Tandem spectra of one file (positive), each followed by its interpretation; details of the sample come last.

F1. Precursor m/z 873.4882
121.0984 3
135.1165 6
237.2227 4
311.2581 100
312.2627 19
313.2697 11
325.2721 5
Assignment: Best ion formula, uncertain: C41H79O15P2+. Class: Glycerophospholipids. Confidence 0.78. Elutes at 14.2 min.
Annotated peaks: 135.1165 C10H15+; 237.2227 C16H29O+; 311.2581 C19H35O3+; 325.2721 C20H37O3+

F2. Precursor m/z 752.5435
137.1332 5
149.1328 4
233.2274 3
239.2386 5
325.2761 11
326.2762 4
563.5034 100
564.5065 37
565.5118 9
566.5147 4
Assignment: Best ion formula, uncertain: C39H79NO10P+. Class: Glycerophospholipids. Confidence 0.82. Elutes at 14.3 min.
Annotated peaks: 137.1332 C10H17+; 239.2386 C16H31O+; 563.5034 C36H67O4+ (loss of C3H12NO6P)

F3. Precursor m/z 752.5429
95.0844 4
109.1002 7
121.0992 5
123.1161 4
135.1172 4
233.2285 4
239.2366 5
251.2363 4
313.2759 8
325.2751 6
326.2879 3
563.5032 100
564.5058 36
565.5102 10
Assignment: Best ion formula, uncertain: C39H79NO10P+. Class: Glycerophospholipids. Confidence 0.82. Elutes at 16.1 min.
Annotated peaks: 95.0844 C7H11+; 109.1002 C8H13+; 239.2366 C16H31O+; 251.2363 C17H31O+; 325.2751 C20H37O3+; 563.5032 C36H67O4+ (loss of C3H12NO6P)

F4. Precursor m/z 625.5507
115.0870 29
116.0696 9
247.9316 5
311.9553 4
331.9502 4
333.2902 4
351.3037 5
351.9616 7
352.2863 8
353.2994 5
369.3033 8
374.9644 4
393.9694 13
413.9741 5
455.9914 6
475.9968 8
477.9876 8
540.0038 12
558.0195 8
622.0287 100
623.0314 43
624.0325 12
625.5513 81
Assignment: Ion formula C37H73N2O5+; adduct and structure open. Much of the strong signal is not assigned to this ion. Elutes at 16.1 min.

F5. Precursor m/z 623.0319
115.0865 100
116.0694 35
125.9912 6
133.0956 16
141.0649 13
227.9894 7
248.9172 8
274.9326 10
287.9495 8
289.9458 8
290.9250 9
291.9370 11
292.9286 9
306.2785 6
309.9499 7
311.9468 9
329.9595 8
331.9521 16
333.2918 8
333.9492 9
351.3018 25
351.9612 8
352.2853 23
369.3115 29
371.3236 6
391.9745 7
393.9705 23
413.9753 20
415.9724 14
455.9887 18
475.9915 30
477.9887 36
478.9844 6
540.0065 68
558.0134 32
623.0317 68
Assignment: Small ions: 133.0956 C5H13N2O2+, 116.0694 C5H10NO2+, 115.0865 C5H11N2O+. No confident formula. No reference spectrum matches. Elutes at 16.4 min.

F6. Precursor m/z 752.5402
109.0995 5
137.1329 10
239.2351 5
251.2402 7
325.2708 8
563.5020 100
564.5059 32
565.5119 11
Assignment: Best ion formula, uncertain: C39H79NO10P+. Class: Glycerophospholipids. Confidence 0.82. Elutes at 16.6 min.
Annotated peaks: 109.0995 C8H13+; 137.1329 C10H17+; 239.2351 C16H31O+; 325.2708 C20H37O3+; 563.5020 C36H67O4+ (loss of C3H12NO6P)

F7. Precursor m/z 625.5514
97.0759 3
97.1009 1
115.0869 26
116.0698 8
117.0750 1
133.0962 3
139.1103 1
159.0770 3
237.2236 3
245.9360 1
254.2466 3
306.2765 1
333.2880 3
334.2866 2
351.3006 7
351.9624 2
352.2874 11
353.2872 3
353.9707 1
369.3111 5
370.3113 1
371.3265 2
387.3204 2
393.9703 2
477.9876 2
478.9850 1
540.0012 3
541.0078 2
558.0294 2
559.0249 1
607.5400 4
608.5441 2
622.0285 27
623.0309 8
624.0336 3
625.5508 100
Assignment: Ion formula C37H73N2O5+; adduct and structure open. Class: Carboxylic acids and derivatives. Confidence 0.99. Elutes at 16.7 min.
Annotated peaks: 97.0759 C5H9N2+; 97.1009 C7H13+; 115.0869 C5H11N2O+; 116.0698 C5H10NO2+; 133.0962 C5H13N2O2+; 139.1103 C9H15O+; 159.0770 C6H11N2O3+; 254.2466 C16H32NO+; 306.2765 C20H36NO+; 333.2880 C21H37N2O+; 351.3006 C21H39N2O2+; 352.2874 C21H38NO3+; 369.3111 C21H41N2O3+; 371.3265 C21H43N2O3+; 387.3204 C21H43N2O4+; 607.5400 C37H71N2O4+ (loss of H2O); 625.5508 C37H73N2O5+ (precursor)

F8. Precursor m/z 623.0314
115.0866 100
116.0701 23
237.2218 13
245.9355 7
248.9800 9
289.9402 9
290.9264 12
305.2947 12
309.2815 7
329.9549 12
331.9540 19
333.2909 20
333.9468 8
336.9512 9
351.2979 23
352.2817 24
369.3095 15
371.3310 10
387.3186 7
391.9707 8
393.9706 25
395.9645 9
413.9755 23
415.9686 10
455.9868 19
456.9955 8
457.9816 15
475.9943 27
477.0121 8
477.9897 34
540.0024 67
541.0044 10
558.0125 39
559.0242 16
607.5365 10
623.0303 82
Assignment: Small ions: 116.0701 C5H10NO2+, 115.0866 C5H11N2O+. No confident formula. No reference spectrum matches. Elutes at 16.9 min.

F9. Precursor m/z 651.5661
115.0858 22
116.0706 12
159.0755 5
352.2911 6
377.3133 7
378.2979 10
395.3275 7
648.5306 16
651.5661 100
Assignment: Small ions: 116.0706 C5H10NO2+, 115.0858 C5H11N2O+. No confident formula. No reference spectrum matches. Elutes at 16.9 min.

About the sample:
Organism or sample type: Achromobacter
Instrument: maXis
Material: bacterial culture
Health: cystic fibrosis lung isolate
Medium: LB
Title: MicrobialIsolates CFlungs
MassIVE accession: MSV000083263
